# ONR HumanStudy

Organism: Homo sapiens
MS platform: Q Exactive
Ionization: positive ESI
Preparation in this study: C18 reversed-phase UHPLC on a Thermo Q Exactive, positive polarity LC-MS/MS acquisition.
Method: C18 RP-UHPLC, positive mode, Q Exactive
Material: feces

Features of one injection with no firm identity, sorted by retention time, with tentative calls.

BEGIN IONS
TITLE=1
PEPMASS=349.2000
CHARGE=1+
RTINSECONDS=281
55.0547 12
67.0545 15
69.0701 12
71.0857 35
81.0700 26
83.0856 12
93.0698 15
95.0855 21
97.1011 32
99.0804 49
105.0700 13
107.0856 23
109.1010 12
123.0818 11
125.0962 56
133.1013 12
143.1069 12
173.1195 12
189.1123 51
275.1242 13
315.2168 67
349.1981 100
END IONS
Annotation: Fragments with one fitting formula: 133.1013 C10H13+, 109.1010 C8H13+, 107.0856 C8H11+, 105.0700 C8H9+, 97.1011 C7H13+, 95.0855 C7H11+, 93.0698 C7H9+, 83.0856 C6H11+, 81.0700 C6H9+, 71.0857 C5H11+, 69.0701 C5H9+, 67.0545 C5H7+, 55.0547 C4H7+.

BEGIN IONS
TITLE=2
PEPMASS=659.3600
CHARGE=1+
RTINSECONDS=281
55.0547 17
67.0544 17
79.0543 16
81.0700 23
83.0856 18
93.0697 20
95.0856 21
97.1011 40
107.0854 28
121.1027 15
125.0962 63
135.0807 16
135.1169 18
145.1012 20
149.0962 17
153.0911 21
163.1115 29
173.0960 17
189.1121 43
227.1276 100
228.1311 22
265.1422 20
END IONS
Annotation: Formula candidates: C33H55O13+, score 0.13. Fragments with one fitting formula: 145.1012 C11H13+, 135.1169 C10H15+, 107.0854 C8H11+, 97.1011 C7H13+, 95.0856 C7H11+, 93.0697 C7H9+, 83.0856 C6H11+, 81.0700 C6H9+, 79.0543 C6H7+, 67.0544 C5H7+, 55.0547 C4H7+.

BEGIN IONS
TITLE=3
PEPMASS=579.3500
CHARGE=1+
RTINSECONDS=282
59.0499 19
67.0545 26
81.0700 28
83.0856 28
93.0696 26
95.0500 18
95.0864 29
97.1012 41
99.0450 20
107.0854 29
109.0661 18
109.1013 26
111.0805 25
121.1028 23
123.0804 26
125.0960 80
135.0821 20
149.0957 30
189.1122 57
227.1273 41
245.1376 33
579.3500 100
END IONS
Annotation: Fragments with one fitting formula: 109.1013 C8H13+, 109.0661 C7H9O+, 107.0854 C8H11+, 99.0450 C5H7O2+, 97.1012 C7H13+, 95.0864 C7H11+, 95.0500 C6H7O+, 83.0856 C6H11+, 81.0700 C6H9+, 67.0545 C5H7+, 59.0499 C3H7O+.

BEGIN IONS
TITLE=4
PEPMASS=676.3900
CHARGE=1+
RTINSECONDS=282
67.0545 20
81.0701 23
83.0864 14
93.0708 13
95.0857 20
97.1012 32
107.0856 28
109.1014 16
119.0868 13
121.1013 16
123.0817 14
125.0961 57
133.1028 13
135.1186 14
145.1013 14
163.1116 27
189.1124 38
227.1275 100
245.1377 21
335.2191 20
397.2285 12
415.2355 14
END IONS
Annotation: Tentative composition C33H58NO13+. This scan alone may not settle the call. Estimated probability 0.51.
Fragment ions: 67.0545 C5H7+; 81.0701 C6H9+; 83.0864 C6H11+; 93.0708 C7H9+; 95.0857 C7H11+; 97.1012 C7H13+; 107.0856 C8H11+; 109.1014 C8H13+; 119.0868 C9H11+; 145.1013 C11H13+; 163.1116 C11H15O+; 189.1124 C9H17O4+; 227.1275 C12H19O4+; 245.1377 C12H21O5+; 335.2191 C20H31O4+; 415.2355 C21H35O8+

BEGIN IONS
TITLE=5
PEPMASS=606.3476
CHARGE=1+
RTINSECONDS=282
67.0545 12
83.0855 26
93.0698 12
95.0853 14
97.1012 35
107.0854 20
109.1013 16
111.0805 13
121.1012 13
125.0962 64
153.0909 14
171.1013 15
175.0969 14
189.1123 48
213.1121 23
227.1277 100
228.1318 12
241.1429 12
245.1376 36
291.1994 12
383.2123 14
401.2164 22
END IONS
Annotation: Tentative composition C29H52NO12+.
Fragment ions: 67.0545 C5H7+; 83.0855 C6H11+; 93.0698 C7H9+; 95.0853 C7H11+; 97.1012 C7H13+; 107.0854 C8H11+; 109.1013 C8H13+; 111.0805 C7H11O+; 153.0909 C9H13O2+; 171.1013 C9H15O3+; 175.0969 C8H15O4+; 189.1123 C9H17O4+; 213.1121 C11H17O4+; 227.1277 C12H19O4+; 241.1429 C13H21O4+; 245.1376 C12H21O5+; 401.2164 C20H33O8+

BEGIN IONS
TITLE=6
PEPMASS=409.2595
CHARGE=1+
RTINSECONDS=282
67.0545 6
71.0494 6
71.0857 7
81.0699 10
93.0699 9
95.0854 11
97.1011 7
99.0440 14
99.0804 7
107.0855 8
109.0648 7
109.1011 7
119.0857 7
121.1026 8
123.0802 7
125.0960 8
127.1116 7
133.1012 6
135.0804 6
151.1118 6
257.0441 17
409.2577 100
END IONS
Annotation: Tentative composition C21H38NaO6+. Another ion of the same compound would help confirm this. Estimated probability 0.63.
Fragment ions: 67.0545 C5H7+; 71.0494 C4H7O+; 71.0857 C5H11+; 81.0699 C6H9+; 93.0699 C7H9+; 95.0854 C7H11+; 97.1011 C7H13+; 99.0440 C5H7O2+; 99.0804 C6H11O+; 107.0855 C8H11+; 109.0648 C7H9O+; 109.1011 C8H13+; 119.0857 C9H11+; 127.1116 C8H15O+; 133.1012 C10H13+; 151.1118 C10H15O+; 409.2577 precursor

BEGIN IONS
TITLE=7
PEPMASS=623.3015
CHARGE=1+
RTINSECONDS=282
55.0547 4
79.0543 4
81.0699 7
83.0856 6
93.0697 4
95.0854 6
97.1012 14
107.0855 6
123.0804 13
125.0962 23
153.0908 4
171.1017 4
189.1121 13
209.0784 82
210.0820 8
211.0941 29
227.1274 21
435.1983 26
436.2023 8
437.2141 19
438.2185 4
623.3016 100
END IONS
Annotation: Tentative composition C30H48NaO12+. Estimated probability 0.58.
Fragment ions: 55.0547 C4H7+; 79.0543 C6H7+; 81.0699 C6H9+; 83.0856 C6H11+; 93.0697 C7H9+; 95.0854 C7H11+; 97.1012 C7H13+; 107.0855 C8H11+; 153.0908 C9H13O2+; 171.1017 C9H15O3+; 189.1121 C9H17O4+; 209.0784 C9H14NaO4+; 211.0941 C9H16NaO4+; 227.1274 C12H19O4+; 623.3016 precursor

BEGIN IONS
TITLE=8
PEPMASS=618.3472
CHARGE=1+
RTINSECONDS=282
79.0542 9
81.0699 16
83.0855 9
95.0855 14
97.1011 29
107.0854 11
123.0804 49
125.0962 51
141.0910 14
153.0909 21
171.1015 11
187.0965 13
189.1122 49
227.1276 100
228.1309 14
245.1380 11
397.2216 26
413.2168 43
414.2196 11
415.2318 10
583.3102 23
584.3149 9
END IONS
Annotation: Tentative composition C30H52NO12+. Another ion of the same compound would help confirm this. Estimated probability 0.86.
Fragment ions: 79.0542 C6H7+; 81.0699 C6H9+; 83.0855 C6H11+; 95.0855 C7H11+; 97.1011 C7H13+; 107.0854 C8H11+; 141.0910 C8H13O2+; 153.0909 C9H13O2+; 171.1015 C9H15O3+; 187.0965 C9H15O4+; 189.1122 C9H17O4+; 227.1276 C12H19O4+; 245.1380 C12H21O5+; 397.2216 C21H33O7+; 413.2168 C21H33O8+; 415.2318 C21H35O8+; 583.3102 C30H47O11+ loss of H2O + NH3

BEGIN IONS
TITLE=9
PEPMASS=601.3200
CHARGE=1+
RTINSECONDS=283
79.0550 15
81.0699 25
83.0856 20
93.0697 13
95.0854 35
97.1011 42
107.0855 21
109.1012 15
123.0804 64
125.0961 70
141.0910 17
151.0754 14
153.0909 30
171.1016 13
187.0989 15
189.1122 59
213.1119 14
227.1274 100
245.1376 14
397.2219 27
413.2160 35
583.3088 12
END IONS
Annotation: Likely formula C30H48O12 ([M+H]+, ion C30H49O12+). This scan alone may not settle the call. Estimated probability 0.87.
Fragment ions: 79.0550 C6H7+; 81.0699 C6H9+; 83.0856 C6H11+; 93.0697 C7H9+; 95.0854 C7H11+; 97.1011 C7H13+; 107.0855 C8H11+; 109.1012 C8H13+; 141.0910 C8H13O2+; 151.0754 C9H11O2+; 153.0909 C9H13O2+; 171.1016 C9H15O3+; 189.1122 C9H17O4+; 213.1119 C11H17O4+; 227.1274 C12H19O4+; 245.1376 C12H21O5+; 397.2219 C21H33O7+; 413.2160 C21H33O8+; 583.3088 C30H47O11+ loss of H2O

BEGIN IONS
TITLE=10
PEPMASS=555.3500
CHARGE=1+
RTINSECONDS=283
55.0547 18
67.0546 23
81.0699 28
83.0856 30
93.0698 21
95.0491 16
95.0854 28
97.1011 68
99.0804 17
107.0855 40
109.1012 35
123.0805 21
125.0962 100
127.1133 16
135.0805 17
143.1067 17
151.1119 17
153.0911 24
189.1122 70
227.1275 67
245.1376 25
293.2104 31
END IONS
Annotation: Tentative composition C30H51O9+. Another ion of the same compound would help confirm this. Estimated probability 0.71.
Fragment ions: 55.0547 C4H7+; 67.0546 C5H7+; 81.0699 C6H9+; 83.0856 C6H11+; 93.0698 C7H9+; 95.0491 C6H7O+; 95.0854 C7H11+; 97.1011 C7H13+; 99.0804 C6H11O+; 107.0855 C8H11+; 109.1012 C8H13+; 143.1067 C8H15O2+; 151.1119 C10H15O+; 153.0911 C9H13O2+; 189.1122 C9H17O4+; 227.1275 C12H19O4+; 245.1376 C12H21O5+; 293.2104 C18H29O3+

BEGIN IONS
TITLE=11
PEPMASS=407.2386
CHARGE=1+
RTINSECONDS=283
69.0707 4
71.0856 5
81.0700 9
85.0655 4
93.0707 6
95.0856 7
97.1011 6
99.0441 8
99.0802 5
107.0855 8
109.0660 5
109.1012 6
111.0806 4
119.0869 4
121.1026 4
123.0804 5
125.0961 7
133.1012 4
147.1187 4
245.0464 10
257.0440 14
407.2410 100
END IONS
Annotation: Likely formula C21H36O6 ([M+Na]+, ion C21H36NaO6+). Estimated probability 0.94.
Fragment ions: 69.0707 C5H9+; 71.0856 C5H11+; 81.0700 C6H9+; 85.0655 C5H9O+; 93.0707 C7H9+; 95.0856 C7H11+; 97.1011 C7H13+; 99.0441 C5H7O2+; 99.0802 C6H11O+; 107.0855 C8H11+; 109.0660 C7H9O+; 109.1012 C8H13+; 111.0806 C7H11O+; 133.1012 C10H13+; 407.2410 precursor

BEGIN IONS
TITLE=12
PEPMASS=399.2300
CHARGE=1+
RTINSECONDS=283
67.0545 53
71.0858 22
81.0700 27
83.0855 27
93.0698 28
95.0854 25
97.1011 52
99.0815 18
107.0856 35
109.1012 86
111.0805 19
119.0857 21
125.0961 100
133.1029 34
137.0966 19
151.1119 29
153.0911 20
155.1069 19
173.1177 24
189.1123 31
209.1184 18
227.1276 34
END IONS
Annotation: Formula candidates: C20H35N2O4S+, score 0.16. Fragments with one fitting formula: 119.0857 C9H11+, 109.1012 C8H13+, 107.0856 C8H11+, 99.0815 C6H11O+, 97.1011 C7H13+, 95.0854 C7H11+, 93.0698 C7H9+, 83.0855 C6H11+, 81.0700 C6H9+, 71.0858 C5H11+, 67.0545 C5H7+.

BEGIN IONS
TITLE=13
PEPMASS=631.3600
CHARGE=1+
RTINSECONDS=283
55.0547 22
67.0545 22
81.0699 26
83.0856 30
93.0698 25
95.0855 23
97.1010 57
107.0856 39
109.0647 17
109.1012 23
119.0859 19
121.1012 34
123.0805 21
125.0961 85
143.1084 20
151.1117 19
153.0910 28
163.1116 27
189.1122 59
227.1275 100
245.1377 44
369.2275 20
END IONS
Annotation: Formula candidates: C39H51O7+, score 0.11. Fragments with one fitting formula: 119.0859 C9H11+, 109.1012 C8H13+, 107.0856 C8H11+, 97.1010 C7H13+, 95.0855 C7H11+, 93.0698 C7H9+, 83.0856 C6H11+, 81.0699 C6H9+, 67.0545 C5H7+, 55.0547 C4H7+.

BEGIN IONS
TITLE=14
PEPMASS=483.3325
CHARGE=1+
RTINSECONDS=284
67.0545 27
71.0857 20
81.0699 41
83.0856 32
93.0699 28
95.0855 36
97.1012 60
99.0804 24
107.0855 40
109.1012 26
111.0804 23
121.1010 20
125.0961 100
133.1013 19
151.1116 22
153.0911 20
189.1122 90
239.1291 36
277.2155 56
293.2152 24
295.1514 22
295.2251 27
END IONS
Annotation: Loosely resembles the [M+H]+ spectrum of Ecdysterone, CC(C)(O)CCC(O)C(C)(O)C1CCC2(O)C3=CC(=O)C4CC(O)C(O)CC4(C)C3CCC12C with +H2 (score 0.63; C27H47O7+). Formula candidates: C27H47O7+, score 0.34. Fragments with one fitting formula: 133.1013 C10H13+, 109.1012 C8H13+, 107.0855 C8H11+, 97.1012 C7H13+, 95.0855 C7H11+, 93.0699 C7H9+, 83.0856 C6H11+, 81.0699 C6H9+, 71.0857 C5H11+, 67.0545 C5H7+.

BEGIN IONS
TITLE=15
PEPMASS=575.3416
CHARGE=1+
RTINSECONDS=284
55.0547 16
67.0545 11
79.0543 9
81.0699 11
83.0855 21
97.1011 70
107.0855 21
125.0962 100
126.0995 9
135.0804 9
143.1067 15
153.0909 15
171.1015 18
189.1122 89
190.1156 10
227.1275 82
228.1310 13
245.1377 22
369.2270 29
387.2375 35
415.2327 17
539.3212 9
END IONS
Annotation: Tentative composition C29H51O11+.
Fragment ions: 55.0547 C4H7+; 67.0545 C5H7+; 79.0543 C6H7+; 81.0699 C6H9+; 83.0855 C6H11+; 97.1011 C7H13+; 107.0855 C8H11+; 143.1067 C8H15O2+; 153.0909 C9H13O2+; 171.1015 C9H15O3+; 189.1122 C9H17O4+; 227.1275 C12H19O4+; 245.1377 C12H21O5+; 369.2270 C20H33O6+; 387.2375 C20H35O7+; 415.2327 C21H35O8+; 539.3212 C29H47O9+ loss of 2 H2O

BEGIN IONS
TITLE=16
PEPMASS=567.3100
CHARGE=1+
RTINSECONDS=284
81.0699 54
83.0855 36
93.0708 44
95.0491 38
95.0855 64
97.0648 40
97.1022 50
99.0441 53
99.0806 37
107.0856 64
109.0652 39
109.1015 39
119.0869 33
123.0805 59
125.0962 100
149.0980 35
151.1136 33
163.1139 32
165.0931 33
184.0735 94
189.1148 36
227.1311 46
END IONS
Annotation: Fragments with one fitting formula: 109.1015 C8H13+, 107.0856 C8H11+, 97.1022 C7H13+, 95.0855 C7H11+, 93.0708 C7H9+, 83.0855 C6H11+, 81.0699 C6H9+.

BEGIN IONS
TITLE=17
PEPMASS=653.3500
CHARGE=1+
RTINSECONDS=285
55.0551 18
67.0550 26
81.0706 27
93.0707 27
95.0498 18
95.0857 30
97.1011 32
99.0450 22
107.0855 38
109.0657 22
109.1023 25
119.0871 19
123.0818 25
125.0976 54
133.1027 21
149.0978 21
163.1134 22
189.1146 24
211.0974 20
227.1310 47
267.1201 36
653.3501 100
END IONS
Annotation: Likely formula C32H54O12 ([M+Na]+, ion C32H54NaO12+). Another ion of the same compound would help confirm this. Estimated probability 0.82.
Fragment ions: 55.0551 C4H7+; 67.0550 C5H7+; 81.0706 C6H9+; 93.0707 C7H9+; 95.0498 C6H7O+; 95.0857 C7H11+; 97.1011 C7H13+; 99.0450 C5H7O2+; 107.0855 C8H11+; 109.0657 C7H9O+; 109.1023 C8H13+; 211.0974 C11H15O4+; 267.1201 C12H20NaO5+; 653.3501 precursor

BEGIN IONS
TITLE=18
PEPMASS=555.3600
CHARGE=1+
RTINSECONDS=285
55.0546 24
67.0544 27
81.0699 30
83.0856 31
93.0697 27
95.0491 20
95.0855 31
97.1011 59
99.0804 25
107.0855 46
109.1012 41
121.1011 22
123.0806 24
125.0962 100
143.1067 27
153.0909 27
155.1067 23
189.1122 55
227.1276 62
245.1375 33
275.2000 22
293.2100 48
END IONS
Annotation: Fragments with one fitting formula: 109.1012 C8H13+, 107.0855 C8H11+, 97.1011 C7H13+, 95.0855 C7H11+, 93.0697 C7H9+, 83.0856 C6H11+, 81.0699 C6H9+, 67.0544 C5H7+, 55.0546 C4H7+.

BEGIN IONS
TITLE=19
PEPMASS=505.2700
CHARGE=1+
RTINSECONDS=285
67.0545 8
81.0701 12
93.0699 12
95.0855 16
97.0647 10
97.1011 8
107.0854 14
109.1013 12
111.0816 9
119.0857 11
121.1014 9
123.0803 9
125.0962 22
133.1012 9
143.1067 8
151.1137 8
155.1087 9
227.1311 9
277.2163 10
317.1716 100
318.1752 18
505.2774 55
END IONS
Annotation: Fragments with one fitting formula: 133.1012 C10H13+, 119.0857 C9H11+, 111.0816 C7H11O+, 109.1013 C8H13+, 107.0854 C8H11+, 97.1011 C7H13+, 95.0855 C7H11+, 93.0699 C7H9+, 81.0701 C6H9+, 67.0545 C5H7+.

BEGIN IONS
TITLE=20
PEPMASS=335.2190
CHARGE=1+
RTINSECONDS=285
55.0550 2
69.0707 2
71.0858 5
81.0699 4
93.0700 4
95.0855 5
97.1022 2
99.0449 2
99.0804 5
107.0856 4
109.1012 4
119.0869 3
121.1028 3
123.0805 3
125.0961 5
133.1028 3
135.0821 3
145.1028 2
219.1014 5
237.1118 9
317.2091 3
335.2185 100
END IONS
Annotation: Likely formula C18H32O4 ([M+Na]+, ion C18H32NaO4+). Estimated probability 0.94.
Fragment ions: 55.0550 C4H7+; 69.0707 C5H9+; 71.0858 C5H11+; 81.0699 C6H9+; 93.0700 C7H9+; 95.0855 C7H11+; 97.1022 C7H13+; 99.0449 C5H7O2+; 99.0804 C6H11O+; 107.0856 C8H11+; 109.1012 C8H13+; 119.0869 C9H11+; 317.2091 C18H30NaO3+ loss of H2O; 335.2185 precursor

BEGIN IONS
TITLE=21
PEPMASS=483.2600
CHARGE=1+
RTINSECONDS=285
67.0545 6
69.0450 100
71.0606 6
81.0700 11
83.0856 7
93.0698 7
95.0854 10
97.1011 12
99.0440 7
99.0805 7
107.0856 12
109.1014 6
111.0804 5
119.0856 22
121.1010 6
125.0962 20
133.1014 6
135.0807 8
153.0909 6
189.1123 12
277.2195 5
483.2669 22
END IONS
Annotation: Fragments with one fitting formula: 133.1014 C10H13+, 119.0856 C9H11+, 109.1014 C8H13+, 107.0856 C8H11+, 97.1011 C7H13+, 95.0854 C7H11+, 93.0698 C7H9+, 83.0856 C6H11+, 81.0700 C6H9+, 71.0606 C3H7N2+, 69.0450 C3H5N2+, 67.0545 C5H7+.

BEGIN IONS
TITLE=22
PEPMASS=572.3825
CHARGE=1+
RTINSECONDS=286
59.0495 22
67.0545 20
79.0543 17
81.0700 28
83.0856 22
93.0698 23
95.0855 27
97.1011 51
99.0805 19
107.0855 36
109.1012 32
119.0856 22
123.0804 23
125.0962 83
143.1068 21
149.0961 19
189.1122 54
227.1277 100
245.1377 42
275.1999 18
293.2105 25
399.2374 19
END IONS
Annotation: Tentative composition C30H54NO9+. The call may need more than this one scan. Estimated probability 0.56.
Fragment ions: 59.0495 C3H7O+; 67.0545 C5H7+; 79.0543 C6H7+; 81.0700 C6H9+; 83.0856 C6H11+; 93.0698 C7H9+; 95.0855 C7H11+; 97.1011 C7H13+; 99.0805 C6H11O+; 107.0855 C8H11+; 109.1012 C8H13+; 119.0856 C9H11+; 143.1068 C8H15O2+; 189.1122 C9H17O4+; 227.1277 C12H19O4+; 245.1377 C12H21O5+; 275.1999 C18H27O2+; 293.2105 C18H29O3+; 399.2374 C21H35O7+
